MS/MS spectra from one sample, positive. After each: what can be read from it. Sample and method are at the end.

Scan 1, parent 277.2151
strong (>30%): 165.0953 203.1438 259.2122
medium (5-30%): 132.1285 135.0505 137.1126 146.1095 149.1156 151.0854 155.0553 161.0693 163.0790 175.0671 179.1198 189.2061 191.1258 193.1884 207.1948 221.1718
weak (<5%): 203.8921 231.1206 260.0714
The ion is C18H29O2+. This scan alone may not settle the call. Much of the strong signal is not assigned to this ion. Elutes at 1286 s.

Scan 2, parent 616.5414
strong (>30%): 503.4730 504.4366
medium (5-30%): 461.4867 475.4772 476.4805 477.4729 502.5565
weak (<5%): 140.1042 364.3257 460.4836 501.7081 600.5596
Likely inorganic or metal-containing ion. This scan alone may not settle the call. Elutes at 1288 s.

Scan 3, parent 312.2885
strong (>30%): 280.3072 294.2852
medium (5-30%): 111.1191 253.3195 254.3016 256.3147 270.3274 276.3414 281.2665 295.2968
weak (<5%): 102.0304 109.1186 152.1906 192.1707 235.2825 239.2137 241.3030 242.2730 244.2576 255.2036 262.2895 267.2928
Tentative composition C19H38NO2+. Much of the strong signal is not assigned to this ion. Elutes at 1289 s.

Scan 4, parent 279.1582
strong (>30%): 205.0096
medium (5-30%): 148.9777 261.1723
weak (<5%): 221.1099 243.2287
The ion is C16H23O4+. This scan alone may not settle the call. Much of the strong signal is not assigned to this ion. Elutes at 1296 s.

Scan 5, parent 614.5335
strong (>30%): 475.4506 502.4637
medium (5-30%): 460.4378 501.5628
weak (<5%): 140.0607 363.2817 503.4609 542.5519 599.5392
Likely inorganic or metal-containing ion. This scan alone may not settle the call. Elutes at 1313 s.

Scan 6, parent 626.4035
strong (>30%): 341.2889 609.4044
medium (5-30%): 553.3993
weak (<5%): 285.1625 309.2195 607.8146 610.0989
The ion is C37H56NO7+. This scan alone may not settle the call. Elutes at 1314 s.

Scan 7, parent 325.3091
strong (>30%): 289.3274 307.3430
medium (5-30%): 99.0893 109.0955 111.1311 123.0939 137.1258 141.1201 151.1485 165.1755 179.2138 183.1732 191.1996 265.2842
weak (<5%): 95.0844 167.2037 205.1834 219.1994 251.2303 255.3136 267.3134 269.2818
Tentative composition C21H41O2+. Much of the strong signal is not assigned to this ion. Elutes at 1316 s.

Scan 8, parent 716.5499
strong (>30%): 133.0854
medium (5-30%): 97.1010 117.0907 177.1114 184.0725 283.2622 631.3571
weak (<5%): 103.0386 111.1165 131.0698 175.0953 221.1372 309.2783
[M+NH4]+ of C36H74O12; a weak lead is CCCCCCCCCCCCCCOCCOCCOCCOCCOCCOCCOCCOCCOCCOCCOCCO or something close to it. Elutes at 1317 s.
Possible structures for C36H74O12 [M+NH4]+ (probability): CCCCCCCCCCCCCCOCCOCCOCCOCCOCCOCCOCCOCCOCCOCCOCCO: 0.44; not listed: 0.56
Peak assignments: 97.1010: C7H13+; 111.1165: C8H15+; 117.0907: C6H13O2+; 131.0698: C6H11O3+; 133.0854: C6H13O3+; 177.1114: C8H17O4+; 184.0725: C9H12O4+•; 283.2622: C18H35O2+; 309.2783: C20H37O2+

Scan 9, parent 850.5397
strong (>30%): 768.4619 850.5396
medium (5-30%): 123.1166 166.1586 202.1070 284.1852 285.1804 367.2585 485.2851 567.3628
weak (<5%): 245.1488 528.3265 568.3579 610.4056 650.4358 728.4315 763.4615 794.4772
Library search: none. No confident formula. Fragments with one fitting formula: 166.1586 C11H20N+, 123.1166 C9H15+. Elutes at 1321 s.

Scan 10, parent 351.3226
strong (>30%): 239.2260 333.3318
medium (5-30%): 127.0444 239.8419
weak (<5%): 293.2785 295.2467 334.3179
Tentative composition C19H39N6+. This scan alone may not settle the call. Much of the strong signal is not assigned to this ion. Elutes at 1334 s.

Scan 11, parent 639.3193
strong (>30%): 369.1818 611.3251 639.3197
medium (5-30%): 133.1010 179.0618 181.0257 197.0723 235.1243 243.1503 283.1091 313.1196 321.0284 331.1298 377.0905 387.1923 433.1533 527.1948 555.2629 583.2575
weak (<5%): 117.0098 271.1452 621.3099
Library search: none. No confident formula. Neutral losses: CO to 611.3251, C4H8 to 583.2575. Fragments with one fitting formula: 133.1010 C10H13+. Elutes at 1336 s.

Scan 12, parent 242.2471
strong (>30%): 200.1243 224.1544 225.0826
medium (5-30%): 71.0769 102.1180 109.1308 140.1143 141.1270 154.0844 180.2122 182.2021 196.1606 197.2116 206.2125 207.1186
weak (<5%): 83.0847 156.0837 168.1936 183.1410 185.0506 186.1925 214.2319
Tentative composition C15H32NO+. This scan alone may not settle the call. Much of the strong signal is not assigned to this ion. Elutes at 1343 s.

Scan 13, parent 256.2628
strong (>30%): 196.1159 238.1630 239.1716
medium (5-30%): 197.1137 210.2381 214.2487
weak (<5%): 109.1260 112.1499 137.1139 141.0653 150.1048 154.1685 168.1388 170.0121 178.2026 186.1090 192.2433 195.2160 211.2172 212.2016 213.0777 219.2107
Tentative composition C16H34NO+. Much of the strong signal is not assigned to this ion. Elutes at 1344 s.

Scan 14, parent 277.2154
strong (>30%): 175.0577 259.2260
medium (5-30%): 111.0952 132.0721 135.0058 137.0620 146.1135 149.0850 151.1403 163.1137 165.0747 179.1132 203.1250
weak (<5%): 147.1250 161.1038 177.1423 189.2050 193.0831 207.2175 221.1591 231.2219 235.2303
The ion is C18H29O2+. This scan alone may not settle the call. Much of the strong signal is not assigned to this ion. Elutes at 1348 s.

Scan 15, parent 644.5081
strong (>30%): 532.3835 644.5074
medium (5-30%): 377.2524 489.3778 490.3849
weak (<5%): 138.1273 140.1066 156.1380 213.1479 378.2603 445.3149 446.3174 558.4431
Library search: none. Ranked ion formulas (unconfirmed): C36H70NO8+ (88% of fragment height). Under C36H70NO8+: assigned ions: 532.3835 C28H54NO8+, 489.3778 C27H53O7+, 377.2524 C19H37O7+, 140.1066 C8H14NO+, 138.1273 C9H16N+. Elutes at 1357 s.

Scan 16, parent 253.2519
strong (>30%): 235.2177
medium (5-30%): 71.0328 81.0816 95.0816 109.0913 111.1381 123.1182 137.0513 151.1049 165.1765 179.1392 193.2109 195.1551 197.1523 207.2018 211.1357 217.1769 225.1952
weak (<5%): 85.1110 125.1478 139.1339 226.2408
The ion is C17H33O+. This scan alone may not settle the call. Much of the strong signal is not assigned to this ion. Elutes at 1360 s.

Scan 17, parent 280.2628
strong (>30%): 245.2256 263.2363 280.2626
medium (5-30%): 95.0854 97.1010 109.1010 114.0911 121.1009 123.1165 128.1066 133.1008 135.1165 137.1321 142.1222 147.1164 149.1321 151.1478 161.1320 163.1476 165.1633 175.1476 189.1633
A weak lead: FA 18:2 amide, C18H33NO, [M+H]+. Elutes at 1362 s.
Peak assignments: 95.0854: C7H11+; 97.1010: C7H13+; 109.1010: C8H13+; 114.0911: C6H12NO+; 121.1009: C9H13+; 123.1165: C9H15+; 128.1066: C7H14NO+; 133.1008: C10H13+; 135.1165: C10H15+; 137.1321: C10H17+; 142.1222: C8H16NO+; 147.1164: C11H15+; 149.1321: C11H17+; 151.1478: C11H19+; 163.1476: C12H19+; 165.1633: C12H21+; 245.2256: C18H29+ (H2O + NH3 lost); 263.2363: C18H31O+ (NH3 lost); 280.2626: C18H34NO+ precursor

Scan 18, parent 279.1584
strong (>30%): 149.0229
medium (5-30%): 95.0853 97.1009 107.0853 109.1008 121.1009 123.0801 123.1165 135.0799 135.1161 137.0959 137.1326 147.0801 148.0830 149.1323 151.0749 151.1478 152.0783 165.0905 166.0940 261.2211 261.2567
Likely formula C16H22O4 ([M+H]+, ion C16H23O4+). Elutes at 1364 s.
Possible structures for C16H22O4 [M+H]+ (probability): Dibutyl phthalate, CCCCOC(=O)c1ccccc1C(=O)OCCCC: 0.20; Diisobutyl phthalate, CC(C)COC(=O)c1ccccc1C(=O)OCC(C)C: 0.11; MEHP, CCCCC(CC)COC(=O)c1ccccc1C(=O)O: 0.06; Octyl hydrogen phthalate, CCCCCCCCOC(=O)c1ccccc1C(=O)O: 0.04; not listed: 0.59
Peak assignments: 95.0853: C7H11+; 97.1009: C7H13+; 107.0853: C8H11+; 109.1008: C8H13+; 121.1009: C9H13+; 123.0801: C8H11O+; 123.1165: C9H15+; 135.0799: C9H11O+; 135.1161: C10H15+; 137.0959: C9H13O+; 137.1326: C10H17+; 147.0801: C10H11O+; 149.0229: C8H5O3+; 149.1323: C11H17+; 151.0749: C9H11O2+; 151.1478: C11H19+; 165.0905: C10H13O2+

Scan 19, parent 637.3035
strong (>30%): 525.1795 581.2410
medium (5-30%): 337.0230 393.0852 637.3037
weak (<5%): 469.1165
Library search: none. Ranked ion formulas (unconfirmed): C29H49O15+ (92% of fragment height). Top candidate: [M+H]+ of C29H48O15. Under C29H49O15+: main product ions: 581.2410 C25H41O15+, 525.1795 C21H33O15+, 469.1165 C17H25O15+, 393.0852 C11H21O15+, 337.0230 C7H13O15+. Neutral losses: C4H8 to 581.2410. Elutes at 1368 s.

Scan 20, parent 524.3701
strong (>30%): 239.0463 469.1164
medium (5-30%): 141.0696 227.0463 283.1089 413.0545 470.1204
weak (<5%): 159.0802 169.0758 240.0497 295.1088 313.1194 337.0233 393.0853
The ion is C26H55NO7P+. Much of the strong signal is not assigned to this ion. Elutes at 1372 s.

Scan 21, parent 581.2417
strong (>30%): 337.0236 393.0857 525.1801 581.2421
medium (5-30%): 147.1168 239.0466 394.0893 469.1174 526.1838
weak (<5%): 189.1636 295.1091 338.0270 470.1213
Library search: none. No confident formula. Neutral losses: C4H8 to 525.1801. Fragments with one fitting formula: 147.1168 C11H15+. Elutes at 1374 s.

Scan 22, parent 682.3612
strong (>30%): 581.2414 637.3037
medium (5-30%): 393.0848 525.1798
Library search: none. Ranked ion formulas (unconfirmed): C31H56NO15+ (100% of fragment height). Under C31H56NO15+: assigned ions: 637.3037 C29H49O15+, 581.2414 C25H41O15+, 525.1798 C21H33O15+, 393.0848 C11H21O15+. Neutral losses: C2H7N to 637.3037. Elutes at 1380 s.

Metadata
Species: Homo sapiens
Instrument: LTQ Orbitrap Velos
Time: 24 h
Material: primary lung fibroblasts
Method: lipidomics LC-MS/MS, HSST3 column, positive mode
Treatment: mock infection (control)
Project: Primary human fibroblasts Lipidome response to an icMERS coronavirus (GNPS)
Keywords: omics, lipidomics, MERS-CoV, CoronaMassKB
